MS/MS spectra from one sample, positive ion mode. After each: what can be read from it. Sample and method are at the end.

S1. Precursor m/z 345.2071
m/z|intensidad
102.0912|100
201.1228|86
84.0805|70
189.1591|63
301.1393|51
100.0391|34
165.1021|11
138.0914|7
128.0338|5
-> By mass alone: 100.0391 C4H6NO2+, 84.0805 C5H10N+. Possible markers: 84.0805 (lysine or pipecolate immonium). Formula: undetermined. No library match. tR 405 s.

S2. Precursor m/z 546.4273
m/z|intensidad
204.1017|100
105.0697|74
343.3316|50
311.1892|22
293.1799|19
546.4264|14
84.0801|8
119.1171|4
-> By mass alone: 105.0697 C8H9+, 84.0801 C5H10N+. Formula: undetermined. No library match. tR 928 s.

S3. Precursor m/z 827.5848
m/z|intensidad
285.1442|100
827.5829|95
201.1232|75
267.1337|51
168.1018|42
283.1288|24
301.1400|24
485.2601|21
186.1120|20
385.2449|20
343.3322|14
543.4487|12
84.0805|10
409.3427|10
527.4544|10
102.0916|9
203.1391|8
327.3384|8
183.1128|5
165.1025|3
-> By mass alone: 102.0916 C5H12NO+, 84.0805 C5H10N+. Formula: undetermined. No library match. tR 768 s.

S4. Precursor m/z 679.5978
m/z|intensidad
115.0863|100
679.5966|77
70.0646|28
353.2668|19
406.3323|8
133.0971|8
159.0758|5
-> C41H79N2O5+; most likely C41H78N2O5 as [M+H]+. No structure assigned. Class: Carboxylic acids and derivatives. Estimated probability 0.96. tR 935 s.
Candidates for C41H78N2O5 [M+H]+, with the chance of each: 30% CCCCCCCCC=CC(CCCCCCCCC(=O)NC(CCCN)C(=O)O)OC(=O)CCCCCCCCCCCCCCC | 6% CCCCCCCCC=CCCCCCCCC(CC(=O)NC(CCCN)C(=O)O)OC(=O)CCCCCCCCCCCCCCC (in silico) | 64% something else
Fragment ions: 679.5966 = C41H79N2O5+ (precursor) | 406.3323 = C25H44NO3+ | 353.2668 = C21H37O4+ | 159.0758 = C6H11N2O3+ | 133.0971 = C5H13N2O2+ | 115.0863 = C5H11N2O+ | 70.0646 = C4H8N+

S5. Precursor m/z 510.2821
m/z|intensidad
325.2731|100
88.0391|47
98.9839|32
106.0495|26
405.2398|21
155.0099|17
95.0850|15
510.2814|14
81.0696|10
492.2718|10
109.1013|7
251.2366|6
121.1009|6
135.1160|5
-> A weak lead: LPS 17:1, C23H44NO9P, [M+H]+. Estimated probability 0.69. tR 718 s.
Fragment ions: 510.2814 = C23H45NO9P+ (precursor) | 492.2718 = C23H43NO8P+ (loss of H2O) | 405.2398 = C20H38O6P+ | 325.2731 = C20H37O3+ | 251.2366 = C17H31O+ | 155.0099 = C3H8O5P+ | 135.1160 = C10H15+ | 121.1009 = C9H13+ | 109.1013 = C8H13+ | 106.0495 = C3H8NO3+ | 98.9839 = H4O4P+ | 95.0850 = C7H11+ | 88.0391 = C3H6NO2+ | 81.0696 = C6H9+

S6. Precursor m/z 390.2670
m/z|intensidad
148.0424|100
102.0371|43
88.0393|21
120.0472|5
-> Tentative composition C20H40NO4S+. Estimated probability 0.81. tR 801 s.
Fragment ions: 148.0424 = C5H10NO2S+ | 120.0472 = C4H10NOS+ | 102.0371 = C4H8NS+ | 88.0393 = C3H6NO2+

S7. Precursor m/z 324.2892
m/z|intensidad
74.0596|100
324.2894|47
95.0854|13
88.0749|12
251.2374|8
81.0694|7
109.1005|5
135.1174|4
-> A weak lead: NAE 18:2, C20H37NO2, [M+H]+. Estimated probability 0.58. tR 916 s.
Fragment ions: 324.2894 = C20H38NO2+ (precursor) | 251.2374 = C17H31O+ (loss of C3H7NO) | 135.1174 = C10H15+ | 109.1005 = C8H13+ | 95.0854 = C7H11+ | 88.0749 = C4H10NO+ | 81.0694 = C6H9+ | 74.0596 = C3H8NO+

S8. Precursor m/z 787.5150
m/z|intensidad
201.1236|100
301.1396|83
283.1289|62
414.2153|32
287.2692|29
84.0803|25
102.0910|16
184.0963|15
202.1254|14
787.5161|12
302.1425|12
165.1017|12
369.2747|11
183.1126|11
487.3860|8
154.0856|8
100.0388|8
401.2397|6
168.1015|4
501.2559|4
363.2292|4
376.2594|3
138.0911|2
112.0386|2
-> Tentative composition C38H71N6O11+. Estimated probability 0.54. tR 628 s.
Fragment ions: 787.5161 = C38H71N6O11+ (precursor) | 287.2692 = C16H35N2O2+ | 201.1236 = C9H17N2O3+ | 184.0963 = C9H14NO3+ | 183.1126 = C9H15N2O2+ | 168.1015 = C9H14NO2+ | 165.1017 = C9H13N2O+ | 154.0856 = C8H12NO2+ | 102.0910 = C5H12NO+ | 100.0388 = C4H6NO2+ | 84.0803 = C5H10N+

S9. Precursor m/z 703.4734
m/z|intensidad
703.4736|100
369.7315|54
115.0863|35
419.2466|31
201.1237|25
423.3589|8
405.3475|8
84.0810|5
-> By mass alone: 115.0863 C5H11N2O+, 84.0810 C5H10N+. Formula: undetermined. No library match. tR 810 s.

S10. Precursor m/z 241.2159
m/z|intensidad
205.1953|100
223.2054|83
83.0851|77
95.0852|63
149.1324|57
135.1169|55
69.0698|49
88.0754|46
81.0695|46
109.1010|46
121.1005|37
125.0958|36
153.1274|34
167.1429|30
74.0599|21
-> Composition C15H29O2+; not identified further. A better scan would help confirm this. Estimated probability 0.96. tR 881 s.
Fragment ions: 223.2054 = C15H27O+ (loss of H2O) | 205.1953 = C15H25+ (loss of 2 H2O) | 167.1429 = C11H19O+ (loss of C4H10O) | 153.1274 = C10H17O+ (loss of C5H12O) | 125.0958 = C8H13O+ | 121.1005 = C9H13+ | 109.1010 = C8H13+ | 95.0852 = C7H11+ | 83.0851 = C6H11+ | 81.0695 = C6H9+ | 69.0698 = C5H9+

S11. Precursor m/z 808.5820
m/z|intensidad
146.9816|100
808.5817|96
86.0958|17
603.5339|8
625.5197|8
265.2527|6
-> C44H84NNaO8P+; most likely C44H84NO8P as [M+Na]+. No structure assigned. Class: Glycerophospholipids. Estimated probability 0.82. tR 1100 s.
Fragment ions: 808.5817 = C44H84NNaO8P+ (precursor) | 265.2527 = C18H33O+ | 146.9816 = C2H5NaO4P+ | 86.0958 = C5H12N+

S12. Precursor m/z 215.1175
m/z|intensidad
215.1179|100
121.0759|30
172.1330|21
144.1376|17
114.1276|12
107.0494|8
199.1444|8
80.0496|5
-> C13H15N2O+; most likely C13H14N2O as [M+H]+. No structure assigned. tR 362 s.

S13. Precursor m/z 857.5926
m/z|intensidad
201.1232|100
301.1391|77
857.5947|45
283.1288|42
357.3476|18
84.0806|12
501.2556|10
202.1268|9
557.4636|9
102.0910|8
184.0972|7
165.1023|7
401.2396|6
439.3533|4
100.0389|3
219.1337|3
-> C43H81N6O11+; most likely C43H80N6O11 as [M+H]+. No structure assigned. Estimated probability 0.75. tR 806 s.
Candidates for C43H80N6O11 [M+H]+, with the chance of each: 17% CCCCCCCCCCCCCCCC(=O)NCCCCCN(O)C(=O)CCC(=O)NCCCCCN(O)C(=O)CCC(=O)NCCCCCN(O)C(=O)CCC(=O)O (in silico) | 83% something else
Fragment ions: 857.5947 = C43H81N6O11+ (precursor) | 557.4636 = C30H61N4O5+ | 501.2556 = C22H37N4O9+ | 357.3476 = C21H45N2O2+ | 201.1232 = C9H17N2O3+ | 184.0972 = C9H14NO3+ | 165.1023 = C9H13N2O+ | 102.0910 = C5H12NO+ | 84.0806 = C5H10N+

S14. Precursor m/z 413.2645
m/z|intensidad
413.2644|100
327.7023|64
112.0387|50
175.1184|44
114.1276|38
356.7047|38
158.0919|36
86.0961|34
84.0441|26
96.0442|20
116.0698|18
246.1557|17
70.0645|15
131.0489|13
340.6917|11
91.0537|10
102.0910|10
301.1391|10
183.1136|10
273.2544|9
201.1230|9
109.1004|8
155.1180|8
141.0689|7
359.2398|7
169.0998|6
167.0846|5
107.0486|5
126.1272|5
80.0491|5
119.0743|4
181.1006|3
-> By mass alone: 158.0919 C6H12N3O2+, 126.1272 C8H16N+, 116.0698 C5H10NO2+, 114.1276 C7H16N+, 112.0387 C5H6NO2+, 109.1004 C8H13+, 91.0537 C7H7+, 86.0961 C5H12N+, 84.0441 C4H6NO+, 80.0491 C5H6N+, 70.0645 C4H8N+. Possible markers: 91.0537 (benzyl or tropylium), 86.0961 (leucine or isoleucine immonium), 84.0441 (glutamate or glutamine fragment). Formula: undetermined. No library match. tR 587 s.

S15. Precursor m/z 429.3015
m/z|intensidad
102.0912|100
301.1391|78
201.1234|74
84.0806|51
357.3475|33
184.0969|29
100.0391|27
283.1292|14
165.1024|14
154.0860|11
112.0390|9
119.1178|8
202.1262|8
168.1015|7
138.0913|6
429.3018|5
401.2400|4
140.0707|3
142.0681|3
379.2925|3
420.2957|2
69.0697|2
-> By mass alone: 119.1178 C5H15N2O+, 112.0390 C5H6NO2+, 100.0391 C4H6NO2+, 84.0806 C5H10N+. Possible markers: 84.0806 (lysine or pipecolate immonium). Formula: undetermined. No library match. tR 805 s.

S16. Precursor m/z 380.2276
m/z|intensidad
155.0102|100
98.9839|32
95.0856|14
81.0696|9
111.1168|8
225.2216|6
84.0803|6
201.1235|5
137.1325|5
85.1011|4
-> By mass alone: 111.1168 C8H15+, 95.0856 C7H11+, 84.0803 C5H10N+, 81.0696 C6H9+. Formula: undetermined. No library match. tR 749 s.

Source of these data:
Sample origin: Pleionea
Acquired on: impact II
Medium: agar
Extract: Lyophilized
Strain: Cn-H1-48
Title: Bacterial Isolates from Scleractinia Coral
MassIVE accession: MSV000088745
